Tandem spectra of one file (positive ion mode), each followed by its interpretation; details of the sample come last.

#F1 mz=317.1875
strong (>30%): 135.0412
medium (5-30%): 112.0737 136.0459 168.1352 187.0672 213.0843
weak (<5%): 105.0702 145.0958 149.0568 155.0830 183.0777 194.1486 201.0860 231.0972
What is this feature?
Tentative composition C18H25N2O3+. The call may need more than this one scan. Much of the strong signal is not assigned to this ion. Retention 8.7 min.

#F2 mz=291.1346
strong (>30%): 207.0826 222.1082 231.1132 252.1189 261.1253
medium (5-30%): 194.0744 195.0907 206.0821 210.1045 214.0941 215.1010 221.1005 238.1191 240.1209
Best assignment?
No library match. No formula scored well. Mass differences fit CH2O to 261.1253, C2H4O2 to 231.1132. Retention 8.9 min.

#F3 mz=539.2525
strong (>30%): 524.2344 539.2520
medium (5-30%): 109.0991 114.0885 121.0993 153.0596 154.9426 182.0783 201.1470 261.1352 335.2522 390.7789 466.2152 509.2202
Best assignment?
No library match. No formula scored well. Retention 9.0 min.

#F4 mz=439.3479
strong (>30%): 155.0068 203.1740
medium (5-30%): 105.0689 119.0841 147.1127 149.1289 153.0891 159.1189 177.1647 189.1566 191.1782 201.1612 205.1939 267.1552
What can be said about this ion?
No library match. No formula scored well. Retention 9.2 min.

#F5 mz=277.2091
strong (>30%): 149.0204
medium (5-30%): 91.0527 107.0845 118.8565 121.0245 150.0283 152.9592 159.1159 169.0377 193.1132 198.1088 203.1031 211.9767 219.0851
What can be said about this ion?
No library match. No formula scored well. Retention 9.9 min.

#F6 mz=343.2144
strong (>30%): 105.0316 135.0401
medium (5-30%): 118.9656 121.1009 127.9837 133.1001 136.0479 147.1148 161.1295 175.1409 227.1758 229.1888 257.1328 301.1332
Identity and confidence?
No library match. No formula scored well. Retention 9.9 min.

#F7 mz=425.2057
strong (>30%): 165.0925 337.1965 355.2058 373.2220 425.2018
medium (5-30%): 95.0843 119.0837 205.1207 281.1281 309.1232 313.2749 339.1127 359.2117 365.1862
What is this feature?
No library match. No formula scored well. Mass differences fit C2H4O2 to 365.1862. Retention 10.9 min.

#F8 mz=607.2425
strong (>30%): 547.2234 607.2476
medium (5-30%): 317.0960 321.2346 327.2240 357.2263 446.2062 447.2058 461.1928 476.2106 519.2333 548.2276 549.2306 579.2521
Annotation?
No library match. No formula scored well. Mass differences fit CO to 579.2521, C2H4O2 to 547.2234. Retention 11.3 min.

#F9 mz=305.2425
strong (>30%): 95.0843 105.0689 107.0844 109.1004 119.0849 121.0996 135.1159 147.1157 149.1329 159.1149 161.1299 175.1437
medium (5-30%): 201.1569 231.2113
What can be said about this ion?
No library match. Candidate ion formulas, none certain: C15H33N2O4+ (score 0.33, explains 79%). Retention 11.9 min.

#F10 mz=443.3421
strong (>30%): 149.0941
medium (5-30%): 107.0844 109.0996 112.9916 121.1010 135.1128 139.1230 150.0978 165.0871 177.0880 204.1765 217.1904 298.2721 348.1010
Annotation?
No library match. No formula scored well. Retention 12.2 min.

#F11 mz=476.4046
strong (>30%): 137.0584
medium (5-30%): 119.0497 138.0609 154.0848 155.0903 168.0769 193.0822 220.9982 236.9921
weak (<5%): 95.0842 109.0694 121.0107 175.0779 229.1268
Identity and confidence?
Likely formula C30H53NO3 ([M+H]+, ion C30H54NO3+). A better scan would help confirm this. Retention 13.8 min.
Peak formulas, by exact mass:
- 154.0848 = C8H12NO2+
- 137.0584 = C8H9O2+
- 119.0497 = C8H7O+
- 95.0842 = C7H11+
Possible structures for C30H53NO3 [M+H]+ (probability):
- N-[2-(3,4-dihydroxyphenyl)ethyl]docosanamide, CCCCCCCCCCCCCCCCCCCCCC(=O)NCCc1ccc(O)c(O)c1 (in silico) (0.17)
- not listed (0.83)

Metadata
Sample origin: Homo sapiens
Instrument: maXis
Study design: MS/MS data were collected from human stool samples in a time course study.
Method: maXis instrument, MS/MS
Material: stool
Study: Human Stool Study from Human Stool
Keywords: Human, Time Course, Stool
